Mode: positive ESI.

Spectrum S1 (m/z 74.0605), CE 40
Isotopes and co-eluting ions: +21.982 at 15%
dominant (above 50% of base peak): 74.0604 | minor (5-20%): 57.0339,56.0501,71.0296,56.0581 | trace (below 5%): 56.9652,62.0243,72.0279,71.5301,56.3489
Likely formula C3H7NO ([M+H]+, ion C3H8NO+). Retention time: 73 s.

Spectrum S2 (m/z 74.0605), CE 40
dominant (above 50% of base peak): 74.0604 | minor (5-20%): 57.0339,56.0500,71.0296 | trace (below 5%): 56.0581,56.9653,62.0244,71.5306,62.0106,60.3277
Likely formula C3H7NO ([M+H]+, ion C3H8NO+). The spectrum may be mixed. Retention time: 77 s.

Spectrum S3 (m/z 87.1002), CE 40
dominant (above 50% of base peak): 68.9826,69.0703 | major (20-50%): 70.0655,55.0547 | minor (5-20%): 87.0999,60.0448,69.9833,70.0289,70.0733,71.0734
No confident formula. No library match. The spectrum may be mixed. Retention time: 78 s.

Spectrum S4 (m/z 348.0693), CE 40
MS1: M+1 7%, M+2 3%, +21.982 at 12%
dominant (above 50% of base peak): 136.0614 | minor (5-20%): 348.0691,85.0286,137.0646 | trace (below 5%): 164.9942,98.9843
[M+H]+ of C10H14N5O7P, probably adenosine 5'-monophosphate, Nc1ncnc2c1ncn2C1OC(COP(=O)(O)O)C(O)C1O. Likely class: Purine nucleotides. Retention time: 80 s.
Ranked candidates for C10H14N5O7P [M+H]+: adenosine 5'-monophosphate, Nc1ncnc2c1ncn2C1OC(COP(=O)(O)O)C(O)C1O, p=0.78; 2'-Adenylic acid, Nc1ncnc2c1ncn2C1OC(CO)C(O)C1OP(=O)(O)O, p=0.05; 3'-AMP, Nc1ncnc2c1ncn2C1OC(CO)C(OP(=O)(O)O)C1O, p=0.04; 7-(5-O-phosphono-ribofuranosyl)-7H-purin-2-amine, N=c1nc2ncn(C3OC(COP(=O)(O)O)C(O)C3O)c2c[nH]1, p=0.03; other, p=0.10
Peak formulas, by exact mass: 85.0286 = C4H5O2+; 348.0691 = precursor

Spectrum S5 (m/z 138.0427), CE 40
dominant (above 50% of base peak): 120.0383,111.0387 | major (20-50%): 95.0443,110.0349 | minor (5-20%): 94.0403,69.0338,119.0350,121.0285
Fragments with one fitting formula: 110.0349 C4H4N3O+, 94.0403 C4H4N3+, 69.0338 C4H5O+. No confident formula. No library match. The spectrum may be mixed. Retention time: 80 s.

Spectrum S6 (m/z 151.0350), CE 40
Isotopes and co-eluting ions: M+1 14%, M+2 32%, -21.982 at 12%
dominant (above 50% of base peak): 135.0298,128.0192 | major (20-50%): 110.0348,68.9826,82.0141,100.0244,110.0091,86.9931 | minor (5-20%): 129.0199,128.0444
Reads as magnesium adduct ion (MgC5H7N2O2+). A better scan would help confirm this. Retention time: 80 s.

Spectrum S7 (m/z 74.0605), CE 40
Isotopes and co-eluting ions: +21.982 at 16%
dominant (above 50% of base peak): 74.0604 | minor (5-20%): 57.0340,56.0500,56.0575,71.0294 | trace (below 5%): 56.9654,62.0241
Likely formula C3H7NO ([M+H]+, ion C3H8NO+). Retention time: 81 s.
Ranked candidates for C3H7NO [M+H]+: Propanamide, CCC(N)=O, p=0.32; Aminoacetone, CC(=O)CN, p=0.12; N-Methylacetamide, CNC(C)=O, p=0.09; Acetone oxime, CC(C)=NO, p=0.06; 3-Aminopropanal, NCCC=O, p=0.04; other, p=0.37
Peak formulas, by exact mass: 56.0500 = C3H6N+ (H2O lost); 57.0340 = C3H5O+ (NH3 lost); 74.0604 = precursor

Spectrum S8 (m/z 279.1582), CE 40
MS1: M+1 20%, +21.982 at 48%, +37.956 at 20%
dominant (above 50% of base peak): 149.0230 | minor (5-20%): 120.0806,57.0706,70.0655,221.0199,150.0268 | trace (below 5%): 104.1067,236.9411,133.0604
Fragments with one fitting formula: 149.0230 C8H5O3+, 120.0806 C8H10N+, 70.0655 C4H8N+. Possible markers: 149.0230 (phthalate). Ranked ion formulas (unconfirmed): C16H23O4+ (score 0.14, explains 24%). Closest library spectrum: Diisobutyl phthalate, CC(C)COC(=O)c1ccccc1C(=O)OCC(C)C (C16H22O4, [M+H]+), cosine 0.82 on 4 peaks; too weak to name it. Retention time: 82 s.

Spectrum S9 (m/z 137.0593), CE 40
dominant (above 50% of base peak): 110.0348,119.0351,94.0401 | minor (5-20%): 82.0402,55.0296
Likely formula C8H8O2 ([M+H]+, ion C8H9O2+). The spectrum may be mixed. Retention time: 84 s.

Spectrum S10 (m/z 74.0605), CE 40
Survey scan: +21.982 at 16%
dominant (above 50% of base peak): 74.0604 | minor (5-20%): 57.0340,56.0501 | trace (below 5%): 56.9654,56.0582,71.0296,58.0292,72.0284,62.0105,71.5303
Likely formula C3H7NO ([M+H]+, ion C3H8NO+). Retention time: 85 s.
Ranked candidates for C3H7NO [M+H]+: Propanamide, CCC(N)=O, p=0.32; Aminoacetone, CC(=O)CN, p=0.12; N-Methylacetamide, CNC(C)=O, p=0.09; Acetone oxime, CC(C)=NO, p=0.06; 3-Aminopropanal, NCCC=O, p=0.04; other, p=0.37
Peak formulas, by exact mass: 56.0501 = C3H6N+ (H2O lost); 57.0340 = C3H5O+ (NH3 lost); 58.0292 = C2H4NO+ (CH4 lost); 74.0604 = precursor

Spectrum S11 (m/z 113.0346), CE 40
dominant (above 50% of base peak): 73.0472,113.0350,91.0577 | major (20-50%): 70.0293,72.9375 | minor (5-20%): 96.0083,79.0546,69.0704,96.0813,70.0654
Composition C4H5N2O2+; not identified further. Much of the strong signal is not assigned to this ion. The spectrum may be mixed. Retention time: 87 s.

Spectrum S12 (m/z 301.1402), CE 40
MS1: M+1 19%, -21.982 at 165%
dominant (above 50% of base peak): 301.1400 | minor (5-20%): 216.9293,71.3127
Composition C16H22NaO4+; not identified further. This ion alone may not settle the call. Retention time: 88 s.

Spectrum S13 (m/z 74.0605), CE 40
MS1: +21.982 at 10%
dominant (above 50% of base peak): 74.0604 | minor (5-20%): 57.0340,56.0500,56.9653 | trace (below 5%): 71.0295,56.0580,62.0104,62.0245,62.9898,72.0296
Likely formula C3H7NO ([M+H]+, ion C3H8NO+). Retention time: 89 s.
Ranked candidates for C3H7NO [M+H]+: Propanamide, CCC(N)=O, p=0.32; Aminoacetone, CC(=O)CN, p=0.12; N-Methylacetamide, CNC(C)=O, p=0.09; Acetone oxime, CC(C)=NO, p=0.06; 3-Aminopropanal, NCCC=O, p=0.04; other, p=0.37
Peak formulas, by exact mass: 56.0500 = C3H6N+ (H2O lost); 57.0340 = C3H5O+ (NH3 lost); 74.0604 = precursor

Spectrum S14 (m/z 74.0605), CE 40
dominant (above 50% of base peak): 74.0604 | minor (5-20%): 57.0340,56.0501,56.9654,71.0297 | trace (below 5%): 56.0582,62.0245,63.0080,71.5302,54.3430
Likely formula C3H7NO ([M+H]+, ion C3H8NO+). Retention time: 96 s.
Ranked candidates for C3H7NO [M+H]+: Propanamide, CCC(N)=O, p=0.32; Aminoacetone, CC(=O)CN, p=0.12; N-Methylacetamide, CNC(C)=O, p=0.09; Acetone oxime, CC(C)=NO, p=0.06; 3-Aminopropanal, NCCC=O, p=0.04; other, p=0.37
Peak formulas, by exact mass: 56.0501 = C3H6N+ (H2O lost); 57.0340 = C3H5O+ (NH3 lost); 74.0604 = precursor

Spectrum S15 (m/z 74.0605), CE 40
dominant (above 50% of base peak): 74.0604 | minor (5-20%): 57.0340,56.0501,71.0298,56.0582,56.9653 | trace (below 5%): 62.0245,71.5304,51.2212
Likely formula C3H7NO ([M+H]+, ion C3H8NO+). Retention time: 102 s.

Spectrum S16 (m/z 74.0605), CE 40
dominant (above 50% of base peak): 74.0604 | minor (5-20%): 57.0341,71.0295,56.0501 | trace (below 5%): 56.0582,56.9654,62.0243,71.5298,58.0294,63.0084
Likely formula C3H7NO ([M+H]+, ion C3H8NO+). Retention time: 105 s.
Ranked candidates for C3H7NO [M+H]+: Propanamide, CCC(N)=O, p=0.32; Aminoacetone, CC(=O)CN, p=0.12; N-Methylacetamide, CNC(C)=O, p=0.09; Acetone oxime, CC(C)=NO, p=0.06; 3-Aminopropanal, NCCC=O, p=0.04; other, p=0.37
Peak formulas, by exact mass: 56.0501 = C3H6N+ (H2O lost); 57.0341 = C3H5O+ (NH3 lost); 58.0294 = C2H4NO+ (CH4 lost); 74.0604 = precursor

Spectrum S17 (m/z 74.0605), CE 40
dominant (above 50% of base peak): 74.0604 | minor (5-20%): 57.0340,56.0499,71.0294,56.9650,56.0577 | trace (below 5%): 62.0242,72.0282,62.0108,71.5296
Likely formula C3H7NO ([M+H]+, ion C3H8NO+). Retention time: 109 s.

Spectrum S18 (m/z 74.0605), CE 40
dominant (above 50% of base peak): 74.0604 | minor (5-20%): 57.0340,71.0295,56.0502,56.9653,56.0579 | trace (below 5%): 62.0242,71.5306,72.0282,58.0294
Likely formula C3H7NO ([M+H]+, ion C3H8NO+). The spectrum may be mixed. Retention time: 113 s.

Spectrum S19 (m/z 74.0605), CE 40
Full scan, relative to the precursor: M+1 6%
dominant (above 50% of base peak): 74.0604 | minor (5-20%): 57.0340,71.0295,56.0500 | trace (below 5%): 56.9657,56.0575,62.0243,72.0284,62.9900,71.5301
Likely formula C3H7NO ([M+H]+, ion C3H8NO+). Retention time: 117 s.

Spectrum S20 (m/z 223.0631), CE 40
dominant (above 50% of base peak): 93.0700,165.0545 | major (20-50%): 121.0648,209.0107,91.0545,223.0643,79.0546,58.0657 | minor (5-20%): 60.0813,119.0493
Fragments with one fitting formula: 121.0648 C8H9O+, 93.0700 C7H9+, 91.0545 C7H7+, 79.0546 C6H7+, 58.0657 C3H8N+. Possible markers: 91.0545 (benzyl or tropylium). No confident formula. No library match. Retention time: 117 s.

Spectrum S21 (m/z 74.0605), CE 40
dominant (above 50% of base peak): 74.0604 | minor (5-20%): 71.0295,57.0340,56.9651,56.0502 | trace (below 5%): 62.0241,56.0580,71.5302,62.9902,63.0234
Likely formula C3H7NO ([M+H]+, ion C3H8NO+). The spectrum may be mixed. Retention time: 121 s.

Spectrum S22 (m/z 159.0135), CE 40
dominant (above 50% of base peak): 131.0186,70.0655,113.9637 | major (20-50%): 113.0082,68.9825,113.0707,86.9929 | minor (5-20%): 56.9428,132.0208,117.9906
Neutral losses: CO to 131.0186, CH2O2 to 113.0082. No confident formula. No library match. The spectrum may be mixed. Retention time: 121 s.

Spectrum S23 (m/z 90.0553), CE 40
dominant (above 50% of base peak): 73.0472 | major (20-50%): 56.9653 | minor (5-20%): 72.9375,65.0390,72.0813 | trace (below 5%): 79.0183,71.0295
Likely siloxane background ion. The spectrum may be mixed. Retention time: 124 s.

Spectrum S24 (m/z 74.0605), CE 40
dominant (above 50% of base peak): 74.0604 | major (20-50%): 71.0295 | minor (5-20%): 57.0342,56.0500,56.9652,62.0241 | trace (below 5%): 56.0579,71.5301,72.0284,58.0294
Likely formula C3H7NO ([M+H]+, ion C3H8NO+). The spectrum may be mixed. Retention time: 124 s.

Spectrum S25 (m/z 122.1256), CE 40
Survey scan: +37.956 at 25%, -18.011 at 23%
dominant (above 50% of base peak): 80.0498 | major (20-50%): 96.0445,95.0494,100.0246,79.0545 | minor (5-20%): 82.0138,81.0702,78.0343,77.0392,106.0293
No confident formula. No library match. Retention time: 131 s.

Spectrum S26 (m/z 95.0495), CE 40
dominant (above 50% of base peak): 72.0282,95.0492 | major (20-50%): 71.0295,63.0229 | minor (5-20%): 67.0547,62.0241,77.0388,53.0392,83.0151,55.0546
Neutral losses: CH4O to 63.0229. Fragments with one fitting formula: 77.0388 C6H5+, 67.0547 C5H7+, 63.0229 C5H3+, 55.0546 C4H7+, 53.0392 C4H5+. No confident formula. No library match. The spectrum may be mixed. Retention time: 167 s.

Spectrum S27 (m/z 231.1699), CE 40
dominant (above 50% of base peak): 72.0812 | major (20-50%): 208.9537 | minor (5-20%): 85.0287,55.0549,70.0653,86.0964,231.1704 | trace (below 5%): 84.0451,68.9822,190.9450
Likely formula C11H22N2O3 ([M+H]+, ion C11H23N2O3+). Retention time: 173 s.
Ranked candidates for C11H22N2O3 [M+H]+: Valylleucine, CC(C)CC(NC(=O)C(N)C(C)C)C(=O)O, p=0.07; ValylIsoleucine, CCC(C)C(NC(=O)C(N)C(C)C)C(=O)O, p=0.07; other, p=0.86
Peak formulas, by exact mass: 55.0549 = C4H7+; 70.0653 = C4H8N+; 72.0812 = C4H10N+; 84.0451 = C4H6NO+; 85.0287 = C4H5O2+; 86.0964 = C5H12N+; 231.1704 = precursor

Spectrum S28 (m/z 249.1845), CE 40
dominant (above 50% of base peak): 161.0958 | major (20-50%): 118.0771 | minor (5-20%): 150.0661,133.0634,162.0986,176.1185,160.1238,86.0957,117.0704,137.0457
Ion formula probably C16H25O2+. The call may need more than this one scan. The spectrum may be mixed. Retention time: 174 s.
Peak formulas, by exact mass: 117.0704 = C9H9+; 118.0771 = C9H10+•; 161.0958 = C11H13O+ (C5H12O lost)

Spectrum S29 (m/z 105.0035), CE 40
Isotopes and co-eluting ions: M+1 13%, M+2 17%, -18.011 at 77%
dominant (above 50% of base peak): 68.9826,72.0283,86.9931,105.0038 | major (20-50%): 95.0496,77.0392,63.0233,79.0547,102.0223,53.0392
Neutral losses: H2O to 86.9931, 2 H2O to 68.9826. No confident formula. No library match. Retention time: 220 s.

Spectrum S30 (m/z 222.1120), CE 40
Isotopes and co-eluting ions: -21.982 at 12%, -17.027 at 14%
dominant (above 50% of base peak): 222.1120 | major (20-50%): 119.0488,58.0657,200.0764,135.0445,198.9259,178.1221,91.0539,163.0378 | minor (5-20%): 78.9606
Ion formula probably C12H16NO3+. The call may need more than this one scan. Retention time: 221 s.

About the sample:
Organism or sample type: Homo sapiens
Acquired on: Thermo Orbitrap Exploris 120
Material: whole blood
Method: positive ion mode, C18
This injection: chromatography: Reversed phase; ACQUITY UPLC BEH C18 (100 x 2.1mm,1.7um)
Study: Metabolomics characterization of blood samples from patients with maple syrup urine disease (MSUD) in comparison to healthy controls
